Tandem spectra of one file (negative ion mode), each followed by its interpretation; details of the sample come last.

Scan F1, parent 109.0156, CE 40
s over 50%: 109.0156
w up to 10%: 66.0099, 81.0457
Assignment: C3HN4O-; most likely C3H2N4O as [M-H]-. No structure assigned. The spectrum may be mixed. Observed at 0.9 min.

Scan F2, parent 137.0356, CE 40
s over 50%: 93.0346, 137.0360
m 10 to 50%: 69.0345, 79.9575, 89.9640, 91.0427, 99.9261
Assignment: Composition C6H5N2O2-; not identified further. The spectrum may be mixed. Observed at 0.9 min.

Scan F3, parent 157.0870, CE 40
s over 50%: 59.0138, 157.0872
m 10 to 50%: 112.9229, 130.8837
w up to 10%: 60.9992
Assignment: C8H13O3-; most likely C8H14O3 as [M-H]-. No structure assigned. Estimated probability 0.86. The spectrum may be mixed. Observed at 0.9 min.
Peak formulas, by exact mass: 157.0872: C8H13O3- precursor; 59.0138: C2H3O2- (C6H10O lost)

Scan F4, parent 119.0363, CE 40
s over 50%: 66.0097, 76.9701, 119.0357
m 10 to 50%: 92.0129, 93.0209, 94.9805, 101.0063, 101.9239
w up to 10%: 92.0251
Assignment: Tentative composition C5H3N4-. The spectrum may be mixed. Observed at 0.9 min.

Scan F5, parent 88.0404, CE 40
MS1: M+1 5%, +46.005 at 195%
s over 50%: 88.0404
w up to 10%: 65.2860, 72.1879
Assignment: Composition C3H6NO2-; not identified further. A better scan would help confirm this. Observed at 0.9 min.

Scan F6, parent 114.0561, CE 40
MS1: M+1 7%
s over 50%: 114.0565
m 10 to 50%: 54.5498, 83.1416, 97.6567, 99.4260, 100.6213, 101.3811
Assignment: Composition C5H8NO2-; not identified further. A better scan would help confirm this. Observed at 1.0 min.

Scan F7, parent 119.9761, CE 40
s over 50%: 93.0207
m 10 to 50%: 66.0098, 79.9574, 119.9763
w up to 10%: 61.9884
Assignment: C2H2NO3S-; most likely C2H3NO3S as [M-H]-. No structure assigned. The spectrum may be mixed. Observed at 1.0 min.

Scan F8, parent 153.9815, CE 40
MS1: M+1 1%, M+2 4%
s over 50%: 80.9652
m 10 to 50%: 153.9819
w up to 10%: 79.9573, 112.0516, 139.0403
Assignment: Likely 2-nitroethanesulfonic acid, O=[N+]([O-])CCS(=O)(=O)O (C2H5NO5S, [M-H]-). Likely class: Organic sulfonic acids and derivatives. Estimated probability 0.78. Observed at 1.0 min.
Peak formulas, by exact mass: 153.9819: C2H4NO5S- precursor; 80.9652: HO3S- (C2H3NO2 lost)
Chance of each structure for C2H5NO5S [M-H]-: 2-nitroethanesulfonic acid, O=[N+]([O-])CCS(=O)(=O)O (0.78); something else (0.22)

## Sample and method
Mass spectrometer: Thermo Orbitrap Exploris 120
Preparation in this study: Colon (25 mg) homogenised in cold 80% methanol, dried, reconstituted; HILIC ( Premier ZHILIC) on Orbitrap Exploris 120, negative ESI, m/z 70-1050, pooled QC runs.
Run type: pooled QC
This injection: chromatography: HILIC; Premier ZHILIC column (2.1 × 100 mm, 1.7 μm); material: Colon
Dataset: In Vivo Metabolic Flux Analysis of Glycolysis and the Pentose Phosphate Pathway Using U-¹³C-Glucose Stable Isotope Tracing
